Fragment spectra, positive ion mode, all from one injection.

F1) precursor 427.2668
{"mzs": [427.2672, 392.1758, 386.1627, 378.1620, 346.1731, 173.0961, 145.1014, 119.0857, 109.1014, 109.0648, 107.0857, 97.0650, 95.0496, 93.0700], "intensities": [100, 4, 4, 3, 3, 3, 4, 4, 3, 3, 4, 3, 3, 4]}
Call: Tentative composition C21H40NaO7+. Another ion of the same compound would help confirm this. Eluted at 444 s.
Assigned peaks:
- 93.0700 C7H9+
- 95.0496 C6H7O+
- 97.0650 C6H9O+
- 107.0857 C8H11+
- 109.0648 C7H9O+
- 109.1014 C8H13+
- 119.0857 C9H11+
- 145.1014 C11H13+
- 173.0961 C12H13O+
- 427.2672 C21H40NaO7+ (precursor)

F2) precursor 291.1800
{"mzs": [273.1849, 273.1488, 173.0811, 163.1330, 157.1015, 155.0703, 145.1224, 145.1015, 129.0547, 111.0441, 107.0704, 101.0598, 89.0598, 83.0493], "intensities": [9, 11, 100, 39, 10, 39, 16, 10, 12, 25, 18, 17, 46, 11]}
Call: Tentatively 6-[2-(2-butoxyethoxy)ethoxy]-6-oxohexanoic acid, CCCCOCCOCCOC(=O)CCCCC(=O)O or a related isomer (C14H26O6, [M+H]+). Eluted at 453 s.
Candidates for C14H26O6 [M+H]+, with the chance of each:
- 6-[2-(2-butoxyethoxy)ethoxy]-6-oxohexanoic acid, CCCCOCCOCCOC(=O)CCCCC(=O)O, p=20%
- something else, p=80%
Assigned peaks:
- 83.0493 C5H7O+
- 89.0598 C4H9O2+
- 101.0598 C5H9O2+
- 107.0704 C4H11O3+
- 111.0441 C6H7O2+
- 129.0547 C6H9O3+
- 145.1015 C11H13+
- 145.1224 C8H17O2+
- 155.0703 C8H11O3+
- 157.1015 C12H13+
- 163.1330 C8H19O3+
- 173.0811 C8H13O4+

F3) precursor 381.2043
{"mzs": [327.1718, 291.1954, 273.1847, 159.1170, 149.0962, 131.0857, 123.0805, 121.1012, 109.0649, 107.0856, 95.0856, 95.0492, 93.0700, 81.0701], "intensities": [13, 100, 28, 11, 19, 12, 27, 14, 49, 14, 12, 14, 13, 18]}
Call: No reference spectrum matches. Tentative formulas, best first: C22H30NaO4+ (92% of fragment height). Precursor loses 3 H2O to 327.1718. Low-mass fragments fit 159.1170 C12H15+, 149.0962 C10H13O+, 131.0857 C10H11+, 123.0805 C8H11O+, 121.1012 C9H13+, 109.0649 C7H9O+, 107.0856 C8H11+, 95.0856 C7H11+, 95.0492 C6H7O+, 93.0700 C7H9+, 81.0701 C6H9+. Eluted at 424 s.

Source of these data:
Source given for the study: environmental samples
MS platform: Q Exactive
Setting: coral reef, Moorea
Extract: solid-phase extraction (PPL)
Material: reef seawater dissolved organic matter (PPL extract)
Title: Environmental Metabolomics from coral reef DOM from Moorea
